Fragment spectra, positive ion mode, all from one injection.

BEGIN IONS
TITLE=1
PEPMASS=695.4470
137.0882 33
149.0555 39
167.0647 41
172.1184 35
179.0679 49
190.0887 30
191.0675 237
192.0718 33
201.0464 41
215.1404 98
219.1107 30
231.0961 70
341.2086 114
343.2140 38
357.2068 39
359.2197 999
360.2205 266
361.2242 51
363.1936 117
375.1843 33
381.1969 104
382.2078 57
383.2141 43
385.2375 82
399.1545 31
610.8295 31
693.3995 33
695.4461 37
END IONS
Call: Tentative composition C40H64NaO8+. This scan alone may not settle the call. RT 6.6 min.
Peaks: m/z 695.4461 C40H64NaO8+ precursor; m/z 191.0675 C9H12NaO3+; m/z 179.0679 C8H12NaO3+

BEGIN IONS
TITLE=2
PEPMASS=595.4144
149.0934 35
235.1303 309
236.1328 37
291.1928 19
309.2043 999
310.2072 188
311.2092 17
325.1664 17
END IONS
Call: Tentative composition C32H60NaO8+. RT 5.5 min.

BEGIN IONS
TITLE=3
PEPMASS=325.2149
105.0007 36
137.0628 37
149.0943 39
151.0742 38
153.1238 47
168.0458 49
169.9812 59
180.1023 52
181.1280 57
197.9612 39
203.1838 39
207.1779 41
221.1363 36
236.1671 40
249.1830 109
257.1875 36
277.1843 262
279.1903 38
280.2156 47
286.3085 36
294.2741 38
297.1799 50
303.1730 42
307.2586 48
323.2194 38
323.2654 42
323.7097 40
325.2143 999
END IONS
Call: The ion is C20H30NaO2+. Another ion of the same compound would help confirm this. RT 7.7 min.

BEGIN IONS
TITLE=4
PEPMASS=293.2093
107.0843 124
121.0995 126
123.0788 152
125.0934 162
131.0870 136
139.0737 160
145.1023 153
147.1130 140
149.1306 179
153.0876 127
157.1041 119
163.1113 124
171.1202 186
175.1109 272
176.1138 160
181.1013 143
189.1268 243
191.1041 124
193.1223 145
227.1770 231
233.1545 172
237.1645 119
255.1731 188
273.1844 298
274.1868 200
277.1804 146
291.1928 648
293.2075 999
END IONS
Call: Tentative composition C18H29O3+. This scan alone may not settle the call. RT 5.1 min.

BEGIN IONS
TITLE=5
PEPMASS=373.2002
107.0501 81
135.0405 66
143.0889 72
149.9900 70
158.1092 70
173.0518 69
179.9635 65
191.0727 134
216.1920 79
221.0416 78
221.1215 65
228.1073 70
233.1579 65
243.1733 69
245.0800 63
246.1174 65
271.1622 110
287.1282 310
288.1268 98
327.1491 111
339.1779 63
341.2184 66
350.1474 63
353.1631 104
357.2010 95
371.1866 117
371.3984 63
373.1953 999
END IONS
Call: Tentative composition C20H30NaO5+. This scan alone may not settle the call. RT 4.2 min.

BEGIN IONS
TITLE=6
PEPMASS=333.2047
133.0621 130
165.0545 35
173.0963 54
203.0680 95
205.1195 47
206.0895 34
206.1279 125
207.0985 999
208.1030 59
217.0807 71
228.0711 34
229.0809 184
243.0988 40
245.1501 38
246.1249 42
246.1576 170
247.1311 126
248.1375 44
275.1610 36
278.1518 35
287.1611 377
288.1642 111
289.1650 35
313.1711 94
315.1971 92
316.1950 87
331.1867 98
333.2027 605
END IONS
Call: Likely formula C18H30O4 ([M+Na]+, ion C18H30NaO4+). RT 5.6 min.
Peaks: m/z 333.2027 C18H30NaO4+ precursor; m/z 287.1611 C16H24NaO3+ (loss of C2H6O); m/z 207.0985 C10H16NaO3+; m/z 205.1195 C11H18NaO2+; m/z 203.0680 C10H12NaO3+; m/z 173.0963 C12H13O+; m/z 133.0621 C7H10NaO+

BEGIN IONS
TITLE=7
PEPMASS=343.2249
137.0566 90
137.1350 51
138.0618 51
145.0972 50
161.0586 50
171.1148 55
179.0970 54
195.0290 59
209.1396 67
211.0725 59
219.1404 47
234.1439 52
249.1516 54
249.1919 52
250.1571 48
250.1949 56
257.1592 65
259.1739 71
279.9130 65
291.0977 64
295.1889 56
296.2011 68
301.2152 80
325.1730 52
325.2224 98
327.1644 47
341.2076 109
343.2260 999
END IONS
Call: Tentative composition C20H32NaO3+. RT 6.1 min.

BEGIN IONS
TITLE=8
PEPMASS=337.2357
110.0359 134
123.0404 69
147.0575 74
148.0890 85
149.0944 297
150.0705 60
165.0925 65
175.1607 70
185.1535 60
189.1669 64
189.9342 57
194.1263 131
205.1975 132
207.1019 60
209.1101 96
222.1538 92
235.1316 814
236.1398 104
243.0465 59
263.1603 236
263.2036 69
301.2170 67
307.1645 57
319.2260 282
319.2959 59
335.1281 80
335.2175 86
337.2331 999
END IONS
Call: Tentative composition C20H33O4+. RT 7.7 min.
Peaks: m/z 319.2260 C20H31O3+ (loss of H2O); m/z 301.2170 C20H29O2+ (loss of 2 H2O); m/z 235.1316 C14H19O3+; m/z 207.1019 C12H15O3+; m/z 185.1535 C11H21O2+; m/z 165.0925 C10H13O2+; m/z 149.0944 C10H13O+

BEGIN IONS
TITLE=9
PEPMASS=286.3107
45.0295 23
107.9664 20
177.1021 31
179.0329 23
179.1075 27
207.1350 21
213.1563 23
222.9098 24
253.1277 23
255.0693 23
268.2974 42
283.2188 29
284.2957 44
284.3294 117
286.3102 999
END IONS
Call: Tentative composition C18H40NO+. This scan alone may not settle the call. RT 7.5 min.

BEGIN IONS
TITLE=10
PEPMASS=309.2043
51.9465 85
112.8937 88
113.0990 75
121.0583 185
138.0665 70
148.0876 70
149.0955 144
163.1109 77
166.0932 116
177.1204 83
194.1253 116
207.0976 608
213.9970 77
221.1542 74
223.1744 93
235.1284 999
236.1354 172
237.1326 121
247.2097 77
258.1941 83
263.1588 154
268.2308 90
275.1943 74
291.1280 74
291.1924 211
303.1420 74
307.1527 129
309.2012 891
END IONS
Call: Likely formula C16H30O4 ([M+Na]+, ion C16H30NaO4+). This scan alone may not settle the call. RT 5.7 min.
Peaks: m/z 309.2012 C16H30NaO4+ precursor; m/z 291.1924 C16H28NaO3+ (loss of H2O); m/z 263.1588 C14H24NaO3+ (loss of C2H6O); m/z 235.1284 C12H20NaO3+ (loss of C4H10O); m/z 221.1542 C14H21O2+ (loss of C2H9NaO2); m/z 207.0976 C10H16NaO3+

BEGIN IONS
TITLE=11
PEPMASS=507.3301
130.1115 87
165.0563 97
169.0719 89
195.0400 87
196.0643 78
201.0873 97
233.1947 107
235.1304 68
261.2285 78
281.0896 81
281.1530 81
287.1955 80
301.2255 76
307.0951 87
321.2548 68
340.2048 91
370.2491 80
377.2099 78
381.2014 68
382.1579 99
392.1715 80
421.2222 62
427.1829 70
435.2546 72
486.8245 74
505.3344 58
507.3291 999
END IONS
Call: Tentative composition C27H48NaO7+. Another ion of the same compound would help confirm this. RT 6.7 min.

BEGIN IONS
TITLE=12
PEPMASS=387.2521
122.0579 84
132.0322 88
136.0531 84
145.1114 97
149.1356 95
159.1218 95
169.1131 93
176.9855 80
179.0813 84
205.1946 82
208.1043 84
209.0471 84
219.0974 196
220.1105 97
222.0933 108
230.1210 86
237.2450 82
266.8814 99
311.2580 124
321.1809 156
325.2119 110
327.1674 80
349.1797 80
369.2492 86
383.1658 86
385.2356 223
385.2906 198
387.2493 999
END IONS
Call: Tentative composition C22H36NaO4+. Another ion of the same compound would help confirm this. RT 7.4 min.

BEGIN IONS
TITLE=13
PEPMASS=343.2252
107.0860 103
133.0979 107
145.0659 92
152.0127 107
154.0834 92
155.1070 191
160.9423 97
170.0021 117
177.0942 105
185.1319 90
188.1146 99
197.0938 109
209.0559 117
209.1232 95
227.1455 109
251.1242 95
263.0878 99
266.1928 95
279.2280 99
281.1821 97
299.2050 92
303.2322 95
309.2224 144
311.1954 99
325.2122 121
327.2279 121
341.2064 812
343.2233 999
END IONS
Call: Tentative composition C20H32NaO3+. Another ion of the same compound would help confirm this. RT 6.8 min.

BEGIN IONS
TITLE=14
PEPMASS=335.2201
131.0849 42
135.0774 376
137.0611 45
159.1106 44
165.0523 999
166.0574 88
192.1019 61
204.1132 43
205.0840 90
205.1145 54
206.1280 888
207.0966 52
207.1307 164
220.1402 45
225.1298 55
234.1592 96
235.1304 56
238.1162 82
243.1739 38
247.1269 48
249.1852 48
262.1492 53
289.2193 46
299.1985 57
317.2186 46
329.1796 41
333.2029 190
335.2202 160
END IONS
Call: Likely formula C18H32O4 ([M+Na]+, ion C18H32NaO4+). This scan alone may not settle the call. RT 6.1 min.
Peaks: m/z 335.2202 C18H32NaO4+ precursor; m/z 235.1304 C12H20NaO3+; m/z 207.0966 C10H16NaO3+; m/z 205.0840 C10H14NaO3+; m/z 165.0523 C7H10NaO3+; m/z 137.0611 C8H9O2+; m/z 135.0774 C7H12NaO+

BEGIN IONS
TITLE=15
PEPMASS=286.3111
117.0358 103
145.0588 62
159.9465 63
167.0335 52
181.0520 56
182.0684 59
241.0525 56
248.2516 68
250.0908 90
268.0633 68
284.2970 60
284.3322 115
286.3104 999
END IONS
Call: Tentative composition C18H40NO+. This scan alone may not settle the call. RT 7.0 min.

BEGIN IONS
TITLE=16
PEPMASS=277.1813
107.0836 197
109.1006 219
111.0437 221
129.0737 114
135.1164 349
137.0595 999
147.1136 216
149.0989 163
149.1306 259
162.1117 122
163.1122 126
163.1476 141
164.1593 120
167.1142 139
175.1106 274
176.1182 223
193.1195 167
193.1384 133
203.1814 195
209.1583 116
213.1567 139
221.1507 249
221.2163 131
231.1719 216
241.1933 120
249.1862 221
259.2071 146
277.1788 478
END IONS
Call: Tentative composition C17H25O3+. RT 7.3 min.
Peaks: m/z 277.1788 C17H25O3+ precursor; m/z 249.1862 C16H25O2+ (loss of CO); m/z 231.1719 C16H23O+ (loss of CH2O2); m/z 203.1814 C15H23+ (loss of C2H2O3); m/z 175.1106 C12H15O+; m/z 163.1476 C12H19+; m/z 163.1122 C11H15O+; m/z 149.1306 C11H17+; m/z 137.0595 C8H9O2+; m/z 135.1164 C10H15+; m/z 111.0437 C6H7O2+; m/z 109.1006 C8H13+; m/z 107.0836 C8H11+
Ranked candidates for C17H24O3 [M+H]+: 1-(3-hydroxy-4-methoxyphenyl)dec-3-en-5-one, CCCCCC(=O)C=CCCc1ccc(OC)c(O)c1: 13%; none of these: 87%

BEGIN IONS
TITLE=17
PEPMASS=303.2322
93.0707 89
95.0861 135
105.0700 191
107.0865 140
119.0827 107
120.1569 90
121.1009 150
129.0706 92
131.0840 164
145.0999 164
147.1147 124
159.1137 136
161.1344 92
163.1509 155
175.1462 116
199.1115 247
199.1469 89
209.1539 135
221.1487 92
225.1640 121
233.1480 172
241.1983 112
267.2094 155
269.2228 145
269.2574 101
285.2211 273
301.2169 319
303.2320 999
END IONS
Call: The ion is C20H31O2+. RT 6.7 min.

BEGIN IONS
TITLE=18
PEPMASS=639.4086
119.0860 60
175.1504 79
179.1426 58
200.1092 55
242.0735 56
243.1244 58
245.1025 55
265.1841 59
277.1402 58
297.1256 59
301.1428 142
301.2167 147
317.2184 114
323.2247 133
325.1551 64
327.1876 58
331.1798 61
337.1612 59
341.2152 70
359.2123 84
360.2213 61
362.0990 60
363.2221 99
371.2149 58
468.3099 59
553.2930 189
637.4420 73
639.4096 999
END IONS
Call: [M+Na]+ of C33H60O10; a weak lead is Nonoxynol-9, CCCCCCCCCc1ccc(OCCOCCOCCOCCOCCOCCOCCOCCOCCO)cc1 or something close to it. Another ion of the same compound would help confirm this. RT 6.6 min.
Peaks: m/z 639.4096 C33H60NaO10+ precursor; m/z 553.2930 C27H46NaO10+ (loss of C6H14); m/z 341.2152 C15H33O8+; m/z 323.2247 C19H31O4+; m/z 245.1025 C11H17O6+; m/z 243.1244 C12H19O5+; m/z 119.0860 C9H11+

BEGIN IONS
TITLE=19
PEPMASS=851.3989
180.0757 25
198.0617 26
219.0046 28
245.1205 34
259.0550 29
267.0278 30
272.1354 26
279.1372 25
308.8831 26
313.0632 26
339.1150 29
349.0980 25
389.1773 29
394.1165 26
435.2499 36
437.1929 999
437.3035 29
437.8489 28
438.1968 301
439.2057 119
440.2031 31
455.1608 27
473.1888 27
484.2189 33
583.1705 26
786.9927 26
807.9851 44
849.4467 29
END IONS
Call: Tentative composition C48H60NaO12+. This scan alone may not settle the call. RT 4.2 min.

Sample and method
Species: Cyanobacteria
MS platform: maXis
Preparation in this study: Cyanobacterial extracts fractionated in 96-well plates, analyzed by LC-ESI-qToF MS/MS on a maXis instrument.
Method: LC-ESI-qToF MS/MS, maXis
Project: Cyanobacteria
